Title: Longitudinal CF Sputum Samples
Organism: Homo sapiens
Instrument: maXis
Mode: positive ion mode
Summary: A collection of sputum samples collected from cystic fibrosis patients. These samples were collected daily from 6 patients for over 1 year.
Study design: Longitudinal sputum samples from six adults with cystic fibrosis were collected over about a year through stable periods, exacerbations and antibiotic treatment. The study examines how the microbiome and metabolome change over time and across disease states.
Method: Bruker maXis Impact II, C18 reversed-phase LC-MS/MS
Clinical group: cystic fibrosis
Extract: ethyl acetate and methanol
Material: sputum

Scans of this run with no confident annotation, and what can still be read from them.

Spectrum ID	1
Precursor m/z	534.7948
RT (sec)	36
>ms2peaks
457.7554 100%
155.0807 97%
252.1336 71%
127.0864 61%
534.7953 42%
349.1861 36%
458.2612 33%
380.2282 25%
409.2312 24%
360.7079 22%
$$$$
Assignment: By mass alone: 127.0864 C6H11N2O+. No formula scored well. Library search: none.

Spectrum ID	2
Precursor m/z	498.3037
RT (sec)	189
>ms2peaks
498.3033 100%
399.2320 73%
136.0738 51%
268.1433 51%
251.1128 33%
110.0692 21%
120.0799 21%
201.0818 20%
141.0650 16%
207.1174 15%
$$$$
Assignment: Ion C22H40N7O6+, likely [M+H]+ of C22H39N7O6; structure open. This scan alone may not settle the call. (p = 0.86).
Peak formulas, by exact mass: 120.0799 = C8H10N+; 136.0738 = C6H8N4+•; 141.0650 = C6H9N2O2+; 207.1174 = C16H15+; 251.1128 = C11H15N4O3+; 268.1433 = C16H18N3O+; 498.3033 = C22H40N7O6+ (precursor)
Structure candidates for C22H39N7O6 [M+H]+, most likely first: CC(C)CC(NC(=O)C(CCCNC(=N)N)NC(=O)C1CCC(=O)N1)C(=O)NC(C(=O)O)C(C)C (in silico) (0.10); CCC(C)C(NC(=O)C(CCCNC(=N)N)NC(=O)C1CCC(=O)N1)C(=O)NC(C(=O)O)C(C)C (in silico) (0.04); something else (0.86)

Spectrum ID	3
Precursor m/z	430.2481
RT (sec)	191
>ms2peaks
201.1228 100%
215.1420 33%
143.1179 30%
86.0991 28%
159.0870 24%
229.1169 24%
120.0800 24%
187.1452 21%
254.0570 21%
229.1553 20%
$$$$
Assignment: By mass alone: 143.1179 C7H15N2O+, 120.0800 C8H10N+. No formula scored well. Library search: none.

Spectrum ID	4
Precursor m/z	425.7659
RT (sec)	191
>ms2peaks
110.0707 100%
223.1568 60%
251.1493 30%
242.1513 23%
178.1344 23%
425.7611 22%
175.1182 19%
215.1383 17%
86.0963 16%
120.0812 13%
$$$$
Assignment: By mass alone: 110.0707 C5H8N3+, 86.0963 C5H12N+. No formula scored well. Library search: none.

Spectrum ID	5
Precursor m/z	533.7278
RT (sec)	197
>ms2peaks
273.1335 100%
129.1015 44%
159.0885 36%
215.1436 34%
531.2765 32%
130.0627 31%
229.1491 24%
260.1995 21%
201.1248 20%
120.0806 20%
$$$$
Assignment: By mass alone: 120.0806 C8H10N+. No formula scored well. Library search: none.

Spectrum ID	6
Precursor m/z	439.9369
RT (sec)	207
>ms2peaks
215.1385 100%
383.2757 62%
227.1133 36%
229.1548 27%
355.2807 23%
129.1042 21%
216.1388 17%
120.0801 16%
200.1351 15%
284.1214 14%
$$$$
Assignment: By mass alone: 120.0801 C8H10N+. No formula scored well. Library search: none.

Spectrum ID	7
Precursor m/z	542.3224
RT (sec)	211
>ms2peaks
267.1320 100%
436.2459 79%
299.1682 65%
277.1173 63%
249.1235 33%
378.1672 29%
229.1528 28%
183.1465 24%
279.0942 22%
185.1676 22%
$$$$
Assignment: No formula scored well. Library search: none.

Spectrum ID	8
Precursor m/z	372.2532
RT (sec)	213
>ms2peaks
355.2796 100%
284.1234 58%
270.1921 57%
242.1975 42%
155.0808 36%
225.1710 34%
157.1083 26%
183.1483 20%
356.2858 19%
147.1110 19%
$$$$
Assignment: By mass alone: 157.1083 C6H13N4O+. No formula scored well. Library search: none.

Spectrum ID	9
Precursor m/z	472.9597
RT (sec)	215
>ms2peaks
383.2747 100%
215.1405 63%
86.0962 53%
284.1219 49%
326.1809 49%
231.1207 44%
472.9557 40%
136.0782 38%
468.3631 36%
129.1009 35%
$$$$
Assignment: By mass alone: 86.0962 C5H12N+. No formula scored well. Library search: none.

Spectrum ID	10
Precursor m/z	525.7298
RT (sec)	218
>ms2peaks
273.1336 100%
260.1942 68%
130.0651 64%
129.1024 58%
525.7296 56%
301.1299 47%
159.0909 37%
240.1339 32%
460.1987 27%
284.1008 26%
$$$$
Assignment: By mass alone: 159.0909 C10H11N2+, 130.0651 C9H8N+, 129.1024 C6H13N2O+. No formula scored well. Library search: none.

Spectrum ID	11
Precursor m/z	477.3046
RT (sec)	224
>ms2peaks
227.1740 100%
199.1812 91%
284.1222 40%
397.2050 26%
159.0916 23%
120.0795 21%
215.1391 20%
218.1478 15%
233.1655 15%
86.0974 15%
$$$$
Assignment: By mass alone: 159.0916 C10H11N2+. No formula scored well. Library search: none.

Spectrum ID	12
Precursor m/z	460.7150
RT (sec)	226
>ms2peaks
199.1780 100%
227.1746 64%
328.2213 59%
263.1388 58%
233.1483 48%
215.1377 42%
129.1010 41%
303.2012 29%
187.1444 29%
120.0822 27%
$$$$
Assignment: No formula scored well. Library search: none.

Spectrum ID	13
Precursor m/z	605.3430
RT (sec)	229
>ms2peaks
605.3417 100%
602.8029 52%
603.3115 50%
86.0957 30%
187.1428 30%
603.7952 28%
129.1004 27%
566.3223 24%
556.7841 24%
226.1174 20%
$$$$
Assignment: By mass alone: 86.0957 C5H12N+. No formula scored well. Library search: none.

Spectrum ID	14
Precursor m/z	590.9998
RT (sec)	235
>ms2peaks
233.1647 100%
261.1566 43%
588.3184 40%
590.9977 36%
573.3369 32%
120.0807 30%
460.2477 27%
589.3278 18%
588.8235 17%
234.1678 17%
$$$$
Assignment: By mass alone: 120.0807 C8H10N+. No formula scored well. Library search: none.

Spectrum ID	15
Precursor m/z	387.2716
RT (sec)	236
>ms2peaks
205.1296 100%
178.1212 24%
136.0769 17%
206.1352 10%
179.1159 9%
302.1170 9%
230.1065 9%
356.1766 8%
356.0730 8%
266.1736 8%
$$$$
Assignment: The ion is C20H36N4NaO2+. This scan alone may not settle the call.

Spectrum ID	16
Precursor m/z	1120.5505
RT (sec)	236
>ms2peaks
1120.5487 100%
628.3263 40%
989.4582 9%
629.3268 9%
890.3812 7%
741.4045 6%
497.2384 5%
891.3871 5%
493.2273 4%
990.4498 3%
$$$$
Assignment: Best ion formula, uncertain: C53H86NO24+. (p = 0.57).
Peak formulas, by exact mass: 493.2273 = C22H37O12+; 497.2384 = C25H37O10+; 741.4045 = C38H61O14+; 890.3812 = C37H64NO23+; 891.3871 = C41H63O21+; 989.4582 = C47H73O22+; 990.4498 = C46H72NO22+; 1120.5487 = C53H86NO24+ (precursor)

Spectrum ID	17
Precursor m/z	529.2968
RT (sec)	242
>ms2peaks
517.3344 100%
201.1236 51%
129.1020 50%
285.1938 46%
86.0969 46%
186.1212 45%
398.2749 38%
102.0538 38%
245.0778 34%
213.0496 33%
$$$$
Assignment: By mass alone: 129.1020 C6H13N2O+, 86.0969 C5H12N+. No formula scored well. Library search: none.

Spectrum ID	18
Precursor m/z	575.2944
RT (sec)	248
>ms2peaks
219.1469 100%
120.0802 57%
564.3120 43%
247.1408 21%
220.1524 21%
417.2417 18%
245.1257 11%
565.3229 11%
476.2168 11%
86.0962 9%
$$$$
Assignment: By mass alone: 120.0802 C8H10N+, 86.0962 C5H12N+. No formula scored well. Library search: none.

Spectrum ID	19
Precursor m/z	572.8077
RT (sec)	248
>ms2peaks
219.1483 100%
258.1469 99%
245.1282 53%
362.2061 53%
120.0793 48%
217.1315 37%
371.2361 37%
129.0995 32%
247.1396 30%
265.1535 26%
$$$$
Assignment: No formula scored well. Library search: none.

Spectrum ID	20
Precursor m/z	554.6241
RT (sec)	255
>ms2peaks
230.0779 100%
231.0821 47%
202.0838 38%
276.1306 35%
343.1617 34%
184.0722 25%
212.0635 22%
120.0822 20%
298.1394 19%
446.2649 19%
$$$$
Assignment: No formula scored well. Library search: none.

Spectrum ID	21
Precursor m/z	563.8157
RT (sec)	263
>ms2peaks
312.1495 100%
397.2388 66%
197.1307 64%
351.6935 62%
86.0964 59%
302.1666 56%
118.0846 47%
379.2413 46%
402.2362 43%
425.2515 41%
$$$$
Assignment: By mass alone: 86.0964 C5H12N+. No formula scored well. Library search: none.

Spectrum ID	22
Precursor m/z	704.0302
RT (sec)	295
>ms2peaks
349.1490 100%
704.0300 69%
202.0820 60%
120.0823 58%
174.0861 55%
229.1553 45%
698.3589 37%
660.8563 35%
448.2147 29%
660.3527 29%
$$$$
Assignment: No formula scored well. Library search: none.

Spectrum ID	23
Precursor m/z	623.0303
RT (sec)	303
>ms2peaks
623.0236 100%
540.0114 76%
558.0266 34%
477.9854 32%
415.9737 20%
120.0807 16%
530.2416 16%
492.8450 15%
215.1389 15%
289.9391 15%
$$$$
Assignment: By mass alone: 120.0807 C8H10N+. No formula scored well. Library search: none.

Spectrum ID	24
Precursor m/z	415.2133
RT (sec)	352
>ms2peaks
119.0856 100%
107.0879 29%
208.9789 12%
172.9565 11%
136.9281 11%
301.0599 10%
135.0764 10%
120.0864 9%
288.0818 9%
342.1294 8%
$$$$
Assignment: Best ion formula, uncertain: C22H28FN4O3+. (p = 0.55).
Peak formulas, by exact mass: 135.0764 = C4H11N2O3+

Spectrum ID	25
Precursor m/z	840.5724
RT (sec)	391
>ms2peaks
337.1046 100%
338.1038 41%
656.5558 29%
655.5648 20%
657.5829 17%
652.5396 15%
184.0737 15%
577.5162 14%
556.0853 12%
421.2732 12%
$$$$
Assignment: Likely the lipid PS 40:4 (C46H82NO10P, [M+H]+). (p = 0.75).
Peak formulas, by exact mass: 337.1046 = C13H22O8P+; 421.2732 = C28H37O3+; 577.5162 = C37H69O4+; 652.5396 = C39H75NO4P+; 655.5648 = C43H75O4+; 657.5829 = C43H77O4+

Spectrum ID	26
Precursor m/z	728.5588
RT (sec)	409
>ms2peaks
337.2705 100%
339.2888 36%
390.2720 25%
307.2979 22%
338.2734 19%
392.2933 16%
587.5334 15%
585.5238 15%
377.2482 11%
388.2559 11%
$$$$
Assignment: The ion is C41H79NO7P+.

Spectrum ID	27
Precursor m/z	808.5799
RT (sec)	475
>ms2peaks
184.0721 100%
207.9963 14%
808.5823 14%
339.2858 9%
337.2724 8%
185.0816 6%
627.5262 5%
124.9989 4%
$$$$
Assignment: Best ion formula, uncertain: C44H84NNaO8P+. (p = 0.58).
Peak formulas, by exact mass: 337.2724 = C21H37O3+; 339.2858 = C19H40NaO3+; 808.5823 = C44H84NNaO8P+ (precursor)

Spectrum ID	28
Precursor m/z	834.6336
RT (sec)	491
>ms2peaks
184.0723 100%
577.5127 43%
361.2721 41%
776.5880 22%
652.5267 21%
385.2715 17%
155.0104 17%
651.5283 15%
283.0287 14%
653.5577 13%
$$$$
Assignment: Best ion formula, uncertain: C49H89NO7P+. This scan alone may not settle the call. (p = 0.69).
Peak formulas, by exact mass: 155.0104 = C3H8O5P+; 361.2721 = C23H37O3+; 651.5283 = C36H76O7P+

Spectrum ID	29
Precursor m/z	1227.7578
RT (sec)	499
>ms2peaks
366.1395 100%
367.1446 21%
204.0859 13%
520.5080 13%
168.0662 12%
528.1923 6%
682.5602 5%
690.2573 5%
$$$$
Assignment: Tentatively CCCCCCCCCCCCCC=CC(O)C(COC1OC(CO)C(OC2OC(CO)C(OC3OC(CO)C(O)C(O)C3NC(C)=O)C(OC3OC(CO)C(O)C(O)C3O)C2O)C(O)C1O)NC(=O)CCCCCCCCCCCCCCC or a related isomer (C60H110N2O23, [M+H]+). (p = 0.51).
Peak formulas, by exact mass: 204.0859 = C8H14NO5+; 366.1395 = C14H24NO10+

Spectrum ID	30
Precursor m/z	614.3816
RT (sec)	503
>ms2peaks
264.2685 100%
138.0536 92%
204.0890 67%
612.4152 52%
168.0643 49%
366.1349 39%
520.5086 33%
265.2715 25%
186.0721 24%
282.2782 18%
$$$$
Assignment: No formula scored well. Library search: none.
